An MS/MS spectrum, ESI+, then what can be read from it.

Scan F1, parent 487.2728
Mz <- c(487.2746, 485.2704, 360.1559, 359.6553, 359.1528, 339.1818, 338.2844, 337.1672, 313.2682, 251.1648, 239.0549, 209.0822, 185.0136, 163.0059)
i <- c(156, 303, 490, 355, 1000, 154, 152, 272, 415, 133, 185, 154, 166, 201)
No annotation. RT 747 s.

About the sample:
Species: Citrus sinensis
Instrument: maXis 4G
Preparation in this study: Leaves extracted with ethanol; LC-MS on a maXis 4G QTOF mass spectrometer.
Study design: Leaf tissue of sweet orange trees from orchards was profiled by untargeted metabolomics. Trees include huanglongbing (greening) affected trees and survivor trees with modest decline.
Method: maXis 4G LC-MS
Material: leaf
Extract: ethanol
Data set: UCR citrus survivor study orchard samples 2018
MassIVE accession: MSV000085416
